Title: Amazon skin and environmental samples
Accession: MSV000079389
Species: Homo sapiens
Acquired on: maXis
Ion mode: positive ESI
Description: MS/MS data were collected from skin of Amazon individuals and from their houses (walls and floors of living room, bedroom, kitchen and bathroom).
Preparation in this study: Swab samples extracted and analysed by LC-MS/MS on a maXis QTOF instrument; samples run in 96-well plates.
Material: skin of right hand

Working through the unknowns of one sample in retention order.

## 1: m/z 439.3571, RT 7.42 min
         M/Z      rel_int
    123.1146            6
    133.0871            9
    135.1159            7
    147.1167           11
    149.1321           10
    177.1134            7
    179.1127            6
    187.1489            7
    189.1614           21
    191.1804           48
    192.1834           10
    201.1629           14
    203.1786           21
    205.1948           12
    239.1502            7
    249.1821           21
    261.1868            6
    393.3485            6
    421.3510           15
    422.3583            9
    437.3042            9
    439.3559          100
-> Composition C30H47O2+; not identified further. This scan alone may not settle the call.

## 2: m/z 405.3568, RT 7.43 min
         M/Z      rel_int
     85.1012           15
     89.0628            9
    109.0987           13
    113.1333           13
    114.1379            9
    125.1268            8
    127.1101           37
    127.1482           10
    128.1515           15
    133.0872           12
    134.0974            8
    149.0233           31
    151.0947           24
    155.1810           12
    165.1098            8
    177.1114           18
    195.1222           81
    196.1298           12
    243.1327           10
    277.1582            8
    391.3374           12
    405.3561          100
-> Small ions: 134.0974 C9H12N+, 127.1482 C9H19+, 113.1333 C8H17+, 85.1012 C6H13+. Formula: undetermined. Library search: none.

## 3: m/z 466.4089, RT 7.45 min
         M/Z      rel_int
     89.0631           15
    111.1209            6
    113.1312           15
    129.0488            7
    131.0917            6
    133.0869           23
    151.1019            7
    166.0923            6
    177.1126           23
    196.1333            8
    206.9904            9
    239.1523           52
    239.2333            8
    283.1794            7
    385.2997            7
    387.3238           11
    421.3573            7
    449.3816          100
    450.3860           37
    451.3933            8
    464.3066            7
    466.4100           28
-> Neutral losses: NH3 to 449.3816. Small ions: 133.0869 C6H13O3+. Formula: undetermined. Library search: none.

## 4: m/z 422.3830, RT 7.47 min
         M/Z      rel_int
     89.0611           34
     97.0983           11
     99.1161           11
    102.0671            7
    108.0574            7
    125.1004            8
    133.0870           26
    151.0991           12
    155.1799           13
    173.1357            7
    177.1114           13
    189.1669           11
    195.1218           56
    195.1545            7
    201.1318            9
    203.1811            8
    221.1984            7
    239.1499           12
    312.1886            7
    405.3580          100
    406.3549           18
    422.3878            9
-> Small ions: 155.1799 C11H23+, 133.0870 C6H13O3+, 99.1161 C7H15+. Formula: undetermined. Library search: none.

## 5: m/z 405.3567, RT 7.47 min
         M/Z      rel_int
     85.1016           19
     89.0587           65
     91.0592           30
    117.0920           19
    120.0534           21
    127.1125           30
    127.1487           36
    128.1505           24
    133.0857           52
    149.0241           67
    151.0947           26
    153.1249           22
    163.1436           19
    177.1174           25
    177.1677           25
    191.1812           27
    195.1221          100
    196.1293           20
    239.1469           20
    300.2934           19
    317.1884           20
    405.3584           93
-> Small ions: 163.1436 C7H19N2O2+, 127.1487 C9H19+, 127.1125 C8H15O+, 117.0920 C6H13O2+, 89.0587 C4H9O2+, 85.1016 C6H13+. Formula: undetermined. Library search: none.

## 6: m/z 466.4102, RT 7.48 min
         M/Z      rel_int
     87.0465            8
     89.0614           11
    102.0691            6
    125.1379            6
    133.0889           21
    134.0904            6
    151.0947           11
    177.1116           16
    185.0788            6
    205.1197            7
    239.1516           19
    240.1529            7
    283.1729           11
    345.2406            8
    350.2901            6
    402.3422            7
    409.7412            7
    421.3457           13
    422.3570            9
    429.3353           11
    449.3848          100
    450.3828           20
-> Neutral losses: NH3 to 449.3848. Formula: undetermined. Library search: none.

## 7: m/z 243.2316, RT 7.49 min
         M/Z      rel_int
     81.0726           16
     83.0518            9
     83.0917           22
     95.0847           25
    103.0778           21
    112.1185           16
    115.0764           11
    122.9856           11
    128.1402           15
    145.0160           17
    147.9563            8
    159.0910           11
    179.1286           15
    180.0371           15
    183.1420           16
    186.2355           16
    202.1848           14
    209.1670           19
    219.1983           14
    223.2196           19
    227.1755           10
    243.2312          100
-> Likely formula C15H30O2 ([M+H]+, ion C15H31O2+). Much of the strong signal is not assigned to this ion.

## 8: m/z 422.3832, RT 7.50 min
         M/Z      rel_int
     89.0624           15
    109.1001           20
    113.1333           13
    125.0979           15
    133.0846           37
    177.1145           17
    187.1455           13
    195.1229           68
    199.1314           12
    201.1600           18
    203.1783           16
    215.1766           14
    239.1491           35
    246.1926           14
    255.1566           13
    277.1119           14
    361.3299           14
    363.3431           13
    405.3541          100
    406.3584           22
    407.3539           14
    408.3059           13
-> Neutral losses: NH3 to 405.3541. Small ions: 113.1333 C8H17+. Formula: undetermined. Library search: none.

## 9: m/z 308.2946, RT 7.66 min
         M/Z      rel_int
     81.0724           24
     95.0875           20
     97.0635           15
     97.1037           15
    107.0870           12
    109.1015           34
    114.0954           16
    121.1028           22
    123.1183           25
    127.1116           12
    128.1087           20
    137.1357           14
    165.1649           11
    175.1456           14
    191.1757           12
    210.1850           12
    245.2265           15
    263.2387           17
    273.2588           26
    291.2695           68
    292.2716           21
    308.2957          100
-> Likely the lipid FA 20:2 amide (C20H37NO, [M+H]+).

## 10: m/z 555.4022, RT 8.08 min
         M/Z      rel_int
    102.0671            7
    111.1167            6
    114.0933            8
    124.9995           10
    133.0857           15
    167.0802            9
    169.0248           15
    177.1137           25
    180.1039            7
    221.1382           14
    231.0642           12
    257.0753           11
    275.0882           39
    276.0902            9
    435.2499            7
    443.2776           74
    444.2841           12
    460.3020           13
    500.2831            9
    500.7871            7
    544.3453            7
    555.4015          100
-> Small ions: 111.1167 C8H15+. Formula: undetermined. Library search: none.

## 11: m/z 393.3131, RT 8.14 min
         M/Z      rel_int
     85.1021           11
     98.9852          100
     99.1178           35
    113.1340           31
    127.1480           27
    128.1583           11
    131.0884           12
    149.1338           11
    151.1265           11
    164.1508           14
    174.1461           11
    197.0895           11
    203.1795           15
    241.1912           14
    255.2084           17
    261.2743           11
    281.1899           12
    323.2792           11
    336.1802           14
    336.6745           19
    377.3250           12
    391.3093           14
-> Best ion formula, uncertain: C21H46O4P+. This scan alone may not settle the call.

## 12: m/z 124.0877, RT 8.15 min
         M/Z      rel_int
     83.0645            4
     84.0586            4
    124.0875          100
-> Best ion formula, uncertain: C6H10N3+.

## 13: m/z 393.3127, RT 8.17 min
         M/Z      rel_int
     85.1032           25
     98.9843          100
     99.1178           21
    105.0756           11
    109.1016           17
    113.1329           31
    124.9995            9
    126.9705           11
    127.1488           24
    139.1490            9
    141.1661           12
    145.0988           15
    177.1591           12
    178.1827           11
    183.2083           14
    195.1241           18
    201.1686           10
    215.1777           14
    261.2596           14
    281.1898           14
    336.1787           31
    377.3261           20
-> Best ion formula, uncertain: C21H46O4P+. This scan alone may not settle the call.

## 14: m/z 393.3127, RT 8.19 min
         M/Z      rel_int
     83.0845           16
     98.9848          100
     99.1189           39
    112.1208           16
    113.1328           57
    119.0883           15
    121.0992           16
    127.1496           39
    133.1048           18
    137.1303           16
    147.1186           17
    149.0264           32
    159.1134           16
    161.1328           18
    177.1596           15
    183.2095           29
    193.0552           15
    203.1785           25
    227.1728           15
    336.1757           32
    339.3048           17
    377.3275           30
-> Best ion formula, uncertain: C21H46O4P+. This scan alone may not settle the call. Much of the strong signal is not assigned to this ion.

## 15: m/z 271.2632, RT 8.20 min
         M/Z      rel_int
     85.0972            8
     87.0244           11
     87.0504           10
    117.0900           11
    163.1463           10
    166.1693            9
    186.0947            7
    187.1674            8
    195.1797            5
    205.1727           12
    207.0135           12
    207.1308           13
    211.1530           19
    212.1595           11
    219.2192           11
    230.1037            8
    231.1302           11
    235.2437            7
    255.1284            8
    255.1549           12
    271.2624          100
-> Best ion formula, uncertain: C17H35O2+. This scan alone may not settle the call.

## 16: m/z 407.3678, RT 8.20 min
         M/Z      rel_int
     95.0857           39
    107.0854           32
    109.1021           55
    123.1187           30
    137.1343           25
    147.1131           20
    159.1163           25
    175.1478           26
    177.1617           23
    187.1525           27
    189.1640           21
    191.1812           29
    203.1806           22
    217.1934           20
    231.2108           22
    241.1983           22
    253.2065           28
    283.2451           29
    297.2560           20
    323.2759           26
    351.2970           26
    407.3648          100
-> Best ion formula, uncertain: C30H47+.

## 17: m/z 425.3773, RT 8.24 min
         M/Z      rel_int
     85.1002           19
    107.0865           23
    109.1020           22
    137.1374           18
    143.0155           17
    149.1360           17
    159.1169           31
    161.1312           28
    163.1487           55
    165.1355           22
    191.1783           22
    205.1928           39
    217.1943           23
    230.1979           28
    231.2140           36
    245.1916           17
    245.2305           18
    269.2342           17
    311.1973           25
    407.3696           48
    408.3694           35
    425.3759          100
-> Composition C30H49O+; not identified further.

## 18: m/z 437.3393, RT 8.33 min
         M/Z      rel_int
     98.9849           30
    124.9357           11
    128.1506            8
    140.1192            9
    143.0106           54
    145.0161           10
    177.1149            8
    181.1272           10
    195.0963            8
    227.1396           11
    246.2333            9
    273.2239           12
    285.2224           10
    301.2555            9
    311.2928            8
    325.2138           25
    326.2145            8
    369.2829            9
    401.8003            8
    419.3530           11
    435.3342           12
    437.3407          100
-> Best ion formula, uncertain: C30H45O2+. This scan alone may not settle the call. Much of the strong signal is not assigned to this ion.

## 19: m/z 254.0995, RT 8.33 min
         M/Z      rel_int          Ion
     87.0456           20
     95.0867            9
    135.1146            6
    137.1418           11
    139.9875           10
    172.0977          100 C8H14NO3+ (C2H3NaO2 lost)
    172.1835            4
    172.9566            7
    173.1014           18
    173.1292            7
    174.0617            3
    186.1217            9
    186.9960            6
    187.1156            5
    194.0792            9 C8H13NNaO3+ (C2H4O2 lost)
    196.1139           10
    213.0957            8
    225.1545            6
    239.1443            8
    252.0542            4
    254.1004           34  precursor
-> [M+Na]+ of C10H17NO5; best candidate, uncertain: 2-[acetyl(2-acetyloxyethyl)amino]ethyl acetate, CC(=O)OCCN(CCOC(C)=O)C(C)=O. This scan alone may not settle the call. Estimated probability 0.53.
Ranked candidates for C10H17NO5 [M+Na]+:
- 2-[acetyl(2-acetyloxyethyl)amino]ethyl acetate, CC(=O)OCCN(CCOC(C)=O)C(C)=O 0.53
- none of these 0.47

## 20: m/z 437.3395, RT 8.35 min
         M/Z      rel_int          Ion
     85.1002            5     C6H13+
     98.9846           12     H4O4P+
     99.0074            4
    100.9874            3
    113.1329            6     C8H17+
    119.0882            4
    127.1500            3
    143.0115           63   C2H8O5P+
    144.0124            5
    151.0777            4
    187.1075            4
    258.1826            4
    276.0970            4
    278.2151            4
    321.2450            4
    325.0188            4
    325.2129           42 C15H34O5P+
    326.2147           12
    379.2246            4
    420.3421            4
    421.3514            6
    437.3405          100  precursor
-> Best ion formula, uncertain: C23H50O5P+. Estimated probability 0.81.
Ranked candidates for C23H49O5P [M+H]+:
- 2-octoxyethyl tridecyl hydrogen phosphate, CCCCCCCCCCCCCOP(=O)(O)OCCOCCCCCCCC 0.20
- ethyl henicosan-2-yloxy hydrogen phosphate, CCCCCCCCCCCCCCCCCCCC(C)OOP(=O)(O)OCC 0.04
- none of these 0.76

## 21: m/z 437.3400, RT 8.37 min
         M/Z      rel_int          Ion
     85.1018           34     C6H13+
     98.9850           19     H4O4P+
     99.1123           11
    109.0725           11
    125.1380           11
    141.1684           11
    143.0099          100   C2H8O5P+
    175.1255           13
    182.1131           11
    195.1185           11
    198.1068           11
    209.0723           12
    229.1576           11
    249.1870           13
    325.2152           90 C15H34O5P+
    326.2163           29
    376.3420           11
    400.3630           11
    421.3456           26
    428.2769           11
    435.3736           11
    437.3421           75  precursor
-> Best ion formula, uncertain: C23H50O5P+. Estimated probability 0.57.
Ranked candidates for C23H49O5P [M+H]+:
- 2-octoxyethyl tridecyl hydrogen phosphate, CCCCCCCCCCCCCOP(=O)(O)OCCOCCCCCCCC 0.19
- CCCCCC(C)(C)CCCCOCCCCC(C)(C)CCCCOP(=O)(O)O 0.03
- none of these 0.78

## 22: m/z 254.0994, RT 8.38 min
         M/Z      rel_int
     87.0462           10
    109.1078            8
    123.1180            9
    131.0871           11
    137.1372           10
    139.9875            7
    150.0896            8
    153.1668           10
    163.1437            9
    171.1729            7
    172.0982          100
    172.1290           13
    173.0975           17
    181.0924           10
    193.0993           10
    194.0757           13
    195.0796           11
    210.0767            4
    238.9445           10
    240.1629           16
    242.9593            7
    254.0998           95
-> Best ion formula, uncertain: C10H17NNaO5+. This scan alone may not settle the call.
